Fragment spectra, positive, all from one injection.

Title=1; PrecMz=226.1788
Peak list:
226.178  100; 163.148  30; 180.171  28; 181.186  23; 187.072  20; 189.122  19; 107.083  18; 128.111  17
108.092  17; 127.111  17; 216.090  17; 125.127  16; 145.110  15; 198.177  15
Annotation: Tentative composition C13H24NO2+. Much of the strong signal is not assigned to this ion. Observed at 4.2 min.

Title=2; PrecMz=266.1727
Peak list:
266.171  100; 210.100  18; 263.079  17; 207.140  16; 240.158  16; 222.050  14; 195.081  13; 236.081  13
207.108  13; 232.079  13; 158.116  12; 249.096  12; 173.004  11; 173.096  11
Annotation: Tentative composition C13H25NNaO3+. Another ion of the same compound would help confirm this. Observed at 4.3 min.

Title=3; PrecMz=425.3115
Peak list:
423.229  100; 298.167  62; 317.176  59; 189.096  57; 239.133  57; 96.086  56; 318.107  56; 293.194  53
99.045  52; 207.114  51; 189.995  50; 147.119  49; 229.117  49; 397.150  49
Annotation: Tentative composition C21H45O8+. This scan alone may not settle the call. Much of the strong signal is not assigned to this ion. Observed at 4.3 min.

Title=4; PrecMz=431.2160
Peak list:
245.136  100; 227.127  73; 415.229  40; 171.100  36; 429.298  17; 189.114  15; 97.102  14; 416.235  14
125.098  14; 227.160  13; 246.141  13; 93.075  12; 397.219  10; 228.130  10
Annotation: Formula: undetermined. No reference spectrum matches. Observed at 4.4 min.

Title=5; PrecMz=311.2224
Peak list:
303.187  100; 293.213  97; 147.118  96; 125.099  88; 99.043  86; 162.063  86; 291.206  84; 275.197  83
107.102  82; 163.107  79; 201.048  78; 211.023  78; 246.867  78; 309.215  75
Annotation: Tentative composition C18H31O4+. This scan alone may not settle the call. Much of the strong signal is not assigned to this ion. Observed at 4.6 min.

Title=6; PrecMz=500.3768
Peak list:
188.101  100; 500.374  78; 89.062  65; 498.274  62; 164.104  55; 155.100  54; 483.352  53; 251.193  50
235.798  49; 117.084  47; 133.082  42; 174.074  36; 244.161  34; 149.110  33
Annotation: Tentative composition C24H54NO9+. Another ion of the same compound would help confirm this. Much of the strong signal is not assigned to this ion. Observed at 4.6 min.

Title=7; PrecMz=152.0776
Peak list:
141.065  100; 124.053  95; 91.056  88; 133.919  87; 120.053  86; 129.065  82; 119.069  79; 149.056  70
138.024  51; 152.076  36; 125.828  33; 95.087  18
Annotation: Formula: undetermined. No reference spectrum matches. Observed at 4.9 min.

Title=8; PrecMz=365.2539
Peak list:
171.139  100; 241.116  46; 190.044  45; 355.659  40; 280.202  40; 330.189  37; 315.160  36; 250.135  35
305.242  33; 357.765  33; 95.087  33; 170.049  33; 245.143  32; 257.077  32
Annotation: Formula: undetermined. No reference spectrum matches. Observed at 5.1 min.

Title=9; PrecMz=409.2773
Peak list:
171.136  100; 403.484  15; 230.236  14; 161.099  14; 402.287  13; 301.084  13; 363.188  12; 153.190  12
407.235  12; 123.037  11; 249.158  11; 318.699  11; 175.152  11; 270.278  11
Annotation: Tentative composition C20H41O8+. Another ion of the same compound would help confirm this. Much of the strong signal is not assigned to this ion. Observed at 5.1 min.

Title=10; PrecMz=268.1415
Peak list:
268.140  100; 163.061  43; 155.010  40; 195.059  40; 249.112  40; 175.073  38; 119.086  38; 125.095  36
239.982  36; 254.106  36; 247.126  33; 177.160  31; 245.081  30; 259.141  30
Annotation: Small ions: 119.086 C9H11+. Formula: undetermined. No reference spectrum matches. Observed at 5.2 min.

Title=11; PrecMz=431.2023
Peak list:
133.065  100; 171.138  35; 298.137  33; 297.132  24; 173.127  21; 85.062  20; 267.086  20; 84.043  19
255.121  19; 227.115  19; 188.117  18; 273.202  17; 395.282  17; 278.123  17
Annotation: Tentative composition C24H31O7+. This scan alone may not settle the call. Much of the strong signal is not assigned to this ion. Observed at 5.3 min.

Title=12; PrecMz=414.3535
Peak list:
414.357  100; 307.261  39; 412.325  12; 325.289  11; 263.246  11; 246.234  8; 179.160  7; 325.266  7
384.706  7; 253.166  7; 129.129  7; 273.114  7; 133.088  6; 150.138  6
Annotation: Formula: undetermined. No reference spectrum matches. Observed at 5.3 min.

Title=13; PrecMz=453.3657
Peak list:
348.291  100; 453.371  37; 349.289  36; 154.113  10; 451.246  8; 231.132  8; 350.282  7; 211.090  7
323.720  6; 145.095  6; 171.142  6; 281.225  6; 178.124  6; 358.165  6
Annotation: Ranked ion formulas (unconfirmed): C26H49N2O4+ 0.10. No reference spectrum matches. Observed at 5.4 min.

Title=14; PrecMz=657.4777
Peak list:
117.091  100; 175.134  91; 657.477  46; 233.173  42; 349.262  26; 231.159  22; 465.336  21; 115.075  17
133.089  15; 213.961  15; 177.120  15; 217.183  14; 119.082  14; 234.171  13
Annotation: [M+H]+ of C33H68O12, probably PPG (11), CC(O)COC(C)COC(C)COC(C)COC(C)COC(C)COC(C)COC(C)COC(C)COC(C)COC(C)CO. Likely class: Organooxygen compounds. Observed at 5.5 min.
Assigned peaks: m/z 657.477 C33H69O12+ (precursor); m/z 233.173 C12H25O4+; m/z 231.159 C12H23O4+; m/z 175.134 C9H19O3+; m/z 117.091 C6H13O2+; m/z 115.075 C6H11O2+
Chance of each structure for C33H68O12 [M+H]+: PPG (11), CC(O)COC(C)COC(C)COC(C)COC(C)COC(C)COC(C)COC(C)COC(C)COC(C)COC(C)CO 83%; none of these 17%

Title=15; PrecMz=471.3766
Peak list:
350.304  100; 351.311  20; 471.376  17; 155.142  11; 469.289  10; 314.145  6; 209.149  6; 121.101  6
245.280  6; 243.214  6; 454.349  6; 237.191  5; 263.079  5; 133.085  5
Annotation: Ranked ion formulas (unconfirmed): C26H51N2O5+ 0.56. If C26H51N2O5+: fragments: 454.349 C26H48NO5+, 350.304 C22H40NO2+, 209.149 C8H21N2O4+, 155.142 C10H19O+, 121.101 C9H13+. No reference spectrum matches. Observed at 5.6 min.

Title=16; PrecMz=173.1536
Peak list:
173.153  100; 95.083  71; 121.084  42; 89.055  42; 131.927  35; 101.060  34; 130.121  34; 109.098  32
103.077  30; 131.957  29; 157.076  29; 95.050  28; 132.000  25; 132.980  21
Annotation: Likely formula C10H20O2 ([M+H]+, ion C10H21O2+). Much of the strong signal is not assigned to this ion. Observed at 5.7 min.

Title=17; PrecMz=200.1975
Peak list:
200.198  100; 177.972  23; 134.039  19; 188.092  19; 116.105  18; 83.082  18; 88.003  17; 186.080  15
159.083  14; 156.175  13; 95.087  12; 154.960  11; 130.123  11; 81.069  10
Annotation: Formula: undetermined. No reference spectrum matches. Observed at 5.8 min.

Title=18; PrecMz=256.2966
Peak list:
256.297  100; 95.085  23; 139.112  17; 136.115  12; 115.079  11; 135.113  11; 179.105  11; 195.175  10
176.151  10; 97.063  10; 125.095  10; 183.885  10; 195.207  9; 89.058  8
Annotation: Formula: undetermined. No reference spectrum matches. Observed at 5.9 min.

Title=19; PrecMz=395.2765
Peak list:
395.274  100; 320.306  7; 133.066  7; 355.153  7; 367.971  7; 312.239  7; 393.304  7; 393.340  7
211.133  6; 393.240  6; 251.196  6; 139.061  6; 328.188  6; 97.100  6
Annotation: The ion is C21H40NaO5+. Another ion of the same compound would help confirm this. Observed at 5.9 min.

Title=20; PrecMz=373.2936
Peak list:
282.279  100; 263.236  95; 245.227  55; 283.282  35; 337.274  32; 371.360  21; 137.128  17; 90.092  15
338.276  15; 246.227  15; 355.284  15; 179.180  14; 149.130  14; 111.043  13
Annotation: The ion is C21H41O5+. Observed at 5.9 min.
Assigned peaks: m/z 355.284 C21H39O4+; m/z 337.274 C21H37O3+; m/z 263.236 C18H31O+; m/z 245.227 C18H29+; m/z 179.180 C13H23+; m/z 111.043 C6H7O2+

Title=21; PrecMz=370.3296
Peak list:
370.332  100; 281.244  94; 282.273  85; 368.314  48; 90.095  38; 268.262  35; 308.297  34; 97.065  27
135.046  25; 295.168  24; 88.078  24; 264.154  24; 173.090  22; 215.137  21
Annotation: The ion is C22H44NO3+. Much of the strong signal is not assigned to this ion. Observed at 6.0 min.

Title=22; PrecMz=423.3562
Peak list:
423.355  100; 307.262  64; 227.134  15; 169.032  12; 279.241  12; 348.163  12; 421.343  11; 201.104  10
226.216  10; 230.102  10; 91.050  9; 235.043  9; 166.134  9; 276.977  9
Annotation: Tentative composition C25H47N2O3+. This scan alone may not settle the call. Observed at 6.0 min.

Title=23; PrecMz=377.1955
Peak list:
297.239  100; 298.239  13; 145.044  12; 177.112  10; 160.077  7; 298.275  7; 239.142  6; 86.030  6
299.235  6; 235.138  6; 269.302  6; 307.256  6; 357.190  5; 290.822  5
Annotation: [M+Na]+ of C16H34O6S; probably 2-(2-dodecoxyethoxy)ethyl hydrogen sulfate, CCCCCCCCCCCCOCCOCCOS(=O)(=O)O or a near isomer. Likely class: Organic sulfuric acids and derivatives. Another ion of the same compound would help confirm this. Observed at 6.1 min.
Assigned peaks: m/z 297.239 C16H34NaO3+; m/z 177.112 C8H17O4+

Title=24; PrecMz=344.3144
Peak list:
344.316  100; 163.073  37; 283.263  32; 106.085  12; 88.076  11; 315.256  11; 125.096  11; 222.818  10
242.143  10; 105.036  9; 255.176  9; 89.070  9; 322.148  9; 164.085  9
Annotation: Tentative composition C20H42NO3+. Observed at 6.1 min.

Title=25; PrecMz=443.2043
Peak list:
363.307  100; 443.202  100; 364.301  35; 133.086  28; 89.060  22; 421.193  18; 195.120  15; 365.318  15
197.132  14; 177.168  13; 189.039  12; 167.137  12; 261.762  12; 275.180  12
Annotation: Small ions: 89.060 C4H9O2+. Often a marker: 89.060 (polyethylene glycol unit); isomers are possible. Formula: undetermined. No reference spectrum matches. Observed at 6.2 min.

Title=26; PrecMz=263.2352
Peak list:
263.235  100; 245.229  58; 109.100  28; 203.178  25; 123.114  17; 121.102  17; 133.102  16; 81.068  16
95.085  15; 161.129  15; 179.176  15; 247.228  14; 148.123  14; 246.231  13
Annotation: The ion is C18H31O+. Observed at 6.3 min.

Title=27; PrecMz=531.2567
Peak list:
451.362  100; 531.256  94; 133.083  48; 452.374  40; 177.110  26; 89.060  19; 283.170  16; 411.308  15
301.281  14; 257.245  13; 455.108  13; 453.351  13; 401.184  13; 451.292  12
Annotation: Precursor loses HPO3 to 451.292. Small ions: 89.060 C4H9O2+. Often a marker: 89.060 (polyethylene glycol unit); isomers are possible. Formula: undetermined. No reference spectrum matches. Observed at 6.4 min.

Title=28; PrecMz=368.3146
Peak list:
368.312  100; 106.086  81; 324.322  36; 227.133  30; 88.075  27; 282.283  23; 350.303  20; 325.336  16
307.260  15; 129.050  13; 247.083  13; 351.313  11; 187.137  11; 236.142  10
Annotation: Tentatively the lipid FA 18:2 amide of diethanolamine (C22H41NO3, [M+H]+). Observed at 6.6 min.

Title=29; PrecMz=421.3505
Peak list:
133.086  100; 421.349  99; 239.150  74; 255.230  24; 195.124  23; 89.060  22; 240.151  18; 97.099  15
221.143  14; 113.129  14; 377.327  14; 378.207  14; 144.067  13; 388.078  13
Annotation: Tentative composition C23H49O6+. Observed at 7.0 min.

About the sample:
Source: Homo sapiens
Acquired on: maXis
Extract: ethanol-water (1:1)
Method: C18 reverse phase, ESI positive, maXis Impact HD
Material: skin swab, palm
Clinical group: healthy
Data set: Forensic study, swabs of hands and objects, 80 volunteers.
